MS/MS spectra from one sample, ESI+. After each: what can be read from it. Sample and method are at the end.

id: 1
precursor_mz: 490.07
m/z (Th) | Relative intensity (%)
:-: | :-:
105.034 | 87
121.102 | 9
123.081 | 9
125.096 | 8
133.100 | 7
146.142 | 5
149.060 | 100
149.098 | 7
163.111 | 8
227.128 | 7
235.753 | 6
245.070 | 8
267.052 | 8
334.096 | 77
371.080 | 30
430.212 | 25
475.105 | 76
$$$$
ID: By mass alone: 125.096 C8H13O+, 123.081 C8H11O+. Formula: undetermined. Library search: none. Eluted at 4.9 min.

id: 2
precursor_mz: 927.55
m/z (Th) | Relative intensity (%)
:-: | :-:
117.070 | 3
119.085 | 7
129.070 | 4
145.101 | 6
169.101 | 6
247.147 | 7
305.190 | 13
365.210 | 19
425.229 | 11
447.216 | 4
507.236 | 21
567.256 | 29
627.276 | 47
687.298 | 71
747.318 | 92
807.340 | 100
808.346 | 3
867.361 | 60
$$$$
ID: By mass alone: 169.101 C13H13+, 145.101 C11H13+, 119.085 C9H11+. Formula: undetermined. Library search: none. Eluted at 4.9 min.

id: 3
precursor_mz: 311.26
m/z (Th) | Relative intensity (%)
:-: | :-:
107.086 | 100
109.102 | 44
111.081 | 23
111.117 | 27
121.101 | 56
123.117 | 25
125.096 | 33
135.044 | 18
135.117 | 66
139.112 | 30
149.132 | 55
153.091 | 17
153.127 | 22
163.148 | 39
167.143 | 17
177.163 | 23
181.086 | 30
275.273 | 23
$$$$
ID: By mass alone: 139.112 C9H15O+, 135.117 C10H15+, 125.096 C8H13O+, 123.117 C9H15+, 111.117 C8H15+, 111.081 C7H11O+, 109.102 C8H13+, 107.086 C8H11+. Formula: undetermined. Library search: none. Eluted at 6.3 min.

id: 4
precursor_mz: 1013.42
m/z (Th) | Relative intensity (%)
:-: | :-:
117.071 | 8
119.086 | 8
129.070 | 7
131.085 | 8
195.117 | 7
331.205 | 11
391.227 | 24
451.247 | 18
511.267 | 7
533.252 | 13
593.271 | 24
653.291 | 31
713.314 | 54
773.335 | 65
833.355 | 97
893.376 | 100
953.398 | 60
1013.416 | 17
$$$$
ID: By mass alone: 131.085 C10H11+, 129.070 C10H9+, 119.086 C9H11+, 117.071 C9H9+. Formula: undetermined. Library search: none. Eluted at 4.9 min.

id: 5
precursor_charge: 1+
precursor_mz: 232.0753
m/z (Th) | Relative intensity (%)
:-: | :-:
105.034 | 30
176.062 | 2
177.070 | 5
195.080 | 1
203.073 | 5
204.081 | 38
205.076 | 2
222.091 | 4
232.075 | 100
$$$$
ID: Formula: undetermined. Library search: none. Eluted at 6.6 min.

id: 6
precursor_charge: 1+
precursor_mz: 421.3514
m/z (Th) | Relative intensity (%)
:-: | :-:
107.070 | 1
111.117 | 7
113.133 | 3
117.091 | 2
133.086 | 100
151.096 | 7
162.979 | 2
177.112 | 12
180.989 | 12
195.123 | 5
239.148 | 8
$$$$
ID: By mass alone: 133.086 C6H13O3+, 111.117 C8H15+. Often a marker: 133.086 (polyethylene glycol unit); isomers are possible. Formula: undetermined. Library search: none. Eluted at 5.9 min.

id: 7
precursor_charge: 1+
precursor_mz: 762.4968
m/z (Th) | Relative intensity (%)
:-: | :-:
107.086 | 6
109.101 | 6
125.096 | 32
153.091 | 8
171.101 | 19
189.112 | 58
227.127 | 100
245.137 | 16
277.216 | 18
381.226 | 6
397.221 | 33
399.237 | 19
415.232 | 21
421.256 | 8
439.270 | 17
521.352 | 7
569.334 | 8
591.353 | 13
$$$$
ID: By mass alone: 153.091 C9H13O2+, 125.096 C8H13O+, 109.101 C8H13+, 107.086 C8H11+. Formula: undetermined. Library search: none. Eluted at 5.1 min.

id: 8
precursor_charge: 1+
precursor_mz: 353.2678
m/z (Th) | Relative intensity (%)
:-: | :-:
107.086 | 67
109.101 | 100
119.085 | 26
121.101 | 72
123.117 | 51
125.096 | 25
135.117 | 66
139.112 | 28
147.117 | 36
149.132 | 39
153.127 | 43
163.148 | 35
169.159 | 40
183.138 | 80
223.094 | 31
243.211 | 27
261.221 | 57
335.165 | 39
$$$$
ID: By mass alone: 169.159 C11H21O+, 163.148 C12H19+, 153.127 C10H17O+, 149.132 C11H17+, 147.117 C11H15+, 139.112 C9H15O+, 135.117 C10H15+, 125.096 C8H13O+, 123.117 C9H15+, 119.085 C9H11+, 109.101 C8H13+, 107.086 C8H11+. Formula: undetermined. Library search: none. Eluted at 5.4 min.

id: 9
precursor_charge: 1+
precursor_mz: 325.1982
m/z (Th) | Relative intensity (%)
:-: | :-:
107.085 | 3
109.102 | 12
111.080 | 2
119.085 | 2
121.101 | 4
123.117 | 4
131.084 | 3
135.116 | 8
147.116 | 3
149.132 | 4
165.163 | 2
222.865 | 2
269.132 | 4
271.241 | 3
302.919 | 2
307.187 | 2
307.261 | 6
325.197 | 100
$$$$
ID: By mass alone: 147.116 C11H15+, 123.117 C9H15+, 111.080 C7H11O+, 109.102 C8H13+, 107.085 C8H11+. Formula: undetermined. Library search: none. Eluted at 6.1 min.

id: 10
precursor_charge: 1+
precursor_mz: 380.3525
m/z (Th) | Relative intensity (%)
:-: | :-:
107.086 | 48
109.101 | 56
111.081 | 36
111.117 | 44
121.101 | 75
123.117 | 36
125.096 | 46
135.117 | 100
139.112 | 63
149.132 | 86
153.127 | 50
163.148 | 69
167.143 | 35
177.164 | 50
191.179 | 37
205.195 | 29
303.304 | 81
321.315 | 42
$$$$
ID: By mass alone: 167.143 C11H19O+, 163.148 C12H19+, 153.127 C10H17O+, 149.132 C11H17+, 139.112 C9H15O+, 135.117 C10H15+, 125.096 C8H13O+, 123.117 C9H15+, 111.117 C8H15+, 111.081 C7H11O+, 109.101 C8H13+, 107.086 C8H11+. Formula: undetermined. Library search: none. Eluted at 6.9 min.

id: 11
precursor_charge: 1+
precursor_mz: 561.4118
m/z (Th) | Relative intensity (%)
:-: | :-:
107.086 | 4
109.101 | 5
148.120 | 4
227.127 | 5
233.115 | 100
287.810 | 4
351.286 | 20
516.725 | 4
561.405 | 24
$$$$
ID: Formula: undetermined. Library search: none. Eluted at 7.1 min.

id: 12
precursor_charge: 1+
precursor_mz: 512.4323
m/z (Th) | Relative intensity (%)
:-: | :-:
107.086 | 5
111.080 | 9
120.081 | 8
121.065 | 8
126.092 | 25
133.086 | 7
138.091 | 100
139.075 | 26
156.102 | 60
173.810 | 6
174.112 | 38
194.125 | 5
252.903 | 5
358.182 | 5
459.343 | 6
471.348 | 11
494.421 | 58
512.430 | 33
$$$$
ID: By mass alone: 156.102 C8H14NO2+, 138.091 C8H12NO+, 133.086 C6H13O3+, 126.092 C7H12NO+, 121.065 C8H9O+, 120.081 C8H10N+, 111.080 C7H11O+, 107.086 C8H11+. Formula: undetermined. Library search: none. Eluted at 6.8 min.

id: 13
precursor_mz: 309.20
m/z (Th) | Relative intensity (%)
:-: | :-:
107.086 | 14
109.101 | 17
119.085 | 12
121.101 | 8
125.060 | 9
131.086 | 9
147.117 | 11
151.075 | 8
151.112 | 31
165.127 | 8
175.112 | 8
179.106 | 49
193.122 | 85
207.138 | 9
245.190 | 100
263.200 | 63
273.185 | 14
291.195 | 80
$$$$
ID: By mass alone: 165.127 C11H17O+, 151.112 C10H15O+, 147.117 C11H15+, 131.086 C10H11+, 119.085 C9H11+, 109.101 C8H13+, 107.086 C8H11+. Formula: undetermined. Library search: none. Eluted at 5.4 min.

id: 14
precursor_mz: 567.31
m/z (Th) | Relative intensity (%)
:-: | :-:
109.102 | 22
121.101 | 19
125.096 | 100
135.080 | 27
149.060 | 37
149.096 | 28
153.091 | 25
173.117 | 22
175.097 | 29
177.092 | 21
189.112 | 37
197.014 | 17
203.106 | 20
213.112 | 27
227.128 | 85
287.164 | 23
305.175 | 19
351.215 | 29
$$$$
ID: By mass alone: 149.096 C10H13O+, 125.096 C8H13O+, 109.102 C8H13+. Formula: undetermined. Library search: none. Eluted at 4.9 min.

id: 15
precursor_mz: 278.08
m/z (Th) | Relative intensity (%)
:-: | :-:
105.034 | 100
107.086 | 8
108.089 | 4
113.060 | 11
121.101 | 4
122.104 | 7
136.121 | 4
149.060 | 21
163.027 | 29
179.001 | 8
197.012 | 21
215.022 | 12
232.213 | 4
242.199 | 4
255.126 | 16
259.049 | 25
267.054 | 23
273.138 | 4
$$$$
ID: By mass alone: 113.060 C6H9O2+, 107.086 C8H11+. Formula: undetermined. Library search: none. Eluted at 5.3 min.

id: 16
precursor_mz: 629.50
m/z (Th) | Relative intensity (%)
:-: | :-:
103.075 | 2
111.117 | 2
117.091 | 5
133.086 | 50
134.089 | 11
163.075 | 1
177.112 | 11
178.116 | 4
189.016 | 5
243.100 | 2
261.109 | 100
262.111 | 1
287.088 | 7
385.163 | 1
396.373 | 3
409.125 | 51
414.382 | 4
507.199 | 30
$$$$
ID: Ion formula probably C32H70NO10+. The selected precursor is its M+1 isotope peak. Eluted at 6.4 min.

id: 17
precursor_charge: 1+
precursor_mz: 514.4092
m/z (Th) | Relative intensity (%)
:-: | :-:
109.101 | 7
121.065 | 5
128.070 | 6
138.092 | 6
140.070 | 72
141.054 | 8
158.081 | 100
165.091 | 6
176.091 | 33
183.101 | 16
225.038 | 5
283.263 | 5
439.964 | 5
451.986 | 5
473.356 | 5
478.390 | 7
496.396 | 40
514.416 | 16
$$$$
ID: By mass alone: 158.081 C7H12NO3+, 141.054 C7H9O3+, 140.070 C7H10NO2+, 138.092 C8H12NO+, 128.070 C6H10NO2+, 109.101 C8H13+. Formula: undetermined. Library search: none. Eluted at 6.7 min.

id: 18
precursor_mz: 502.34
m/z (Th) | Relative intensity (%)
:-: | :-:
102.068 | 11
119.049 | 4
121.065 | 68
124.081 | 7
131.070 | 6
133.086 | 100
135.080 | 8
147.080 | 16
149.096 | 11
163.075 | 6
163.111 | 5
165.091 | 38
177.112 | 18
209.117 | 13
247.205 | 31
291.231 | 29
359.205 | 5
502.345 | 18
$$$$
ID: By mass alone: 149.096 C10H13O+, 135.080 C9H11O+, 133.086 C6H13O3+, 131.070 C6H11O3+, 121.065 C8H9O+. Often a marker: 133.086 (polyethylene glycol unit); isomers are possible. Formula: undetermined. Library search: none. Eluted at 5.8 min.

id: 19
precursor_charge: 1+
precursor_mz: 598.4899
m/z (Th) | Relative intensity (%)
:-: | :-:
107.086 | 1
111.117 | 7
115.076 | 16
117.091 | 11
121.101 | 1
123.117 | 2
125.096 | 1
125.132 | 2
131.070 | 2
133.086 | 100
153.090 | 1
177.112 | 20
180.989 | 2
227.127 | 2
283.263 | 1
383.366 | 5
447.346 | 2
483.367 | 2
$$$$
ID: By mass alone: 133.086 C6H13O3+, 117.091 C6H13O2+, 115.076 C6H11O2+, 111.117 C8H15+. Often a marker: 133.086 (polyethylene glycol unit); isomers are possible. Formula: undetermined. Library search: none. Eluted at 6.9 min.

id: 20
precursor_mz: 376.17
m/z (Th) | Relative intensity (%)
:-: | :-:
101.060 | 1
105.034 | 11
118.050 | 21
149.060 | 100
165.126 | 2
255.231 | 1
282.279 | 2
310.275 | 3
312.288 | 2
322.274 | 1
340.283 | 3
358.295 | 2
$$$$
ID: By mass alone: 118.050 C4H8NO3+. Formula: undetermined. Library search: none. Eluted at 4.9 min.

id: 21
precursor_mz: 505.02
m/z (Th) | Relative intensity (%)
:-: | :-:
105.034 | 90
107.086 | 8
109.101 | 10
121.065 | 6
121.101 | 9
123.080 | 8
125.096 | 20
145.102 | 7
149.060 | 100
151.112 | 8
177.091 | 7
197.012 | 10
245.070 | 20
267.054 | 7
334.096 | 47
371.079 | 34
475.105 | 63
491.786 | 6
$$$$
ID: By mass alone: 151.112 C10H15O+, 145.102 C11H13+, 125.096 C8H13O+, 123.080 C8H11O+, 121.065 C8H9O+, 109.101 C8H13+, 107.086 C8H11+. Formula: undetermined. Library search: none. Eluted at 4.8 min.

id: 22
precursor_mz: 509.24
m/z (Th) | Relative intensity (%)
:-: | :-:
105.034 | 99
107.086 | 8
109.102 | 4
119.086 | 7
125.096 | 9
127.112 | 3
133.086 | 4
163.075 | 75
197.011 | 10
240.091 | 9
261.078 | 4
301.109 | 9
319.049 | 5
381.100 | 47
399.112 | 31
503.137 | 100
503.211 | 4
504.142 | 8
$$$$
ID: By mass alone: 125.096 C8H13O+, 119.086 C9H11+, 107.086 C8H11+. Formula: undetermined. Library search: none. Eluted at 5.5 min.

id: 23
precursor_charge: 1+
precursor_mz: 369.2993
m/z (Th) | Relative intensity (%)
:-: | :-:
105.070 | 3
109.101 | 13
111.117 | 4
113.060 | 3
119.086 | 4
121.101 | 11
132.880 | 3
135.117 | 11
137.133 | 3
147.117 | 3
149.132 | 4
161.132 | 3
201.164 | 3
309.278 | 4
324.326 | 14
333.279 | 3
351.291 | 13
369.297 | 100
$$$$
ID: By mass alone: 161.132 C12H17+, 147.117 C11H15+, 137.133 C10H17+, 135.117 C10H15+, 119.086 C9H11+, 113.060 C6H9O2+, 111.117 C8H15+, 109.101 C8H13+, 105.070 C8H9+. Formula: undetermined. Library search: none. Eluted at 6.7 min.

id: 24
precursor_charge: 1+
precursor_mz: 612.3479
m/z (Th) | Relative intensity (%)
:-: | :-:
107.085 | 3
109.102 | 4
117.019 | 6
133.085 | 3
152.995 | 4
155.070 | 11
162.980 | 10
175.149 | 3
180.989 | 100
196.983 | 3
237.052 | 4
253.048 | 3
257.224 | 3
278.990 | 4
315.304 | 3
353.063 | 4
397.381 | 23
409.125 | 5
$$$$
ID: By mass alone: 155.070 C8H11O3+, 117.019 C4H5O4+. Formula: undetermined. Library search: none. Eluted at 6.9 min.

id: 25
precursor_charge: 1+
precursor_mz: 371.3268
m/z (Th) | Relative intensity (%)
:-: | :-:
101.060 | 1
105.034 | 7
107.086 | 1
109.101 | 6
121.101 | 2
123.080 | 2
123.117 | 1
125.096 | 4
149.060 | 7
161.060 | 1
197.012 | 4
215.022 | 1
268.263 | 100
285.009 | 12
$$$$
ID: By mass alone: 109.101 C8H13+. Formula: undetermined. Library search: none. Eluted at 4.8 min.

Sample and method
Listed for the study as a whole: Homo sapiens, Felis catus
Instrument: qExactive
Method: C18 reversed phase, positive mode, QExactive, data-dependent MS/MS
Extract: 70% methanol swab extract
Project: Fermentation Festival Samples GNPS
Accession: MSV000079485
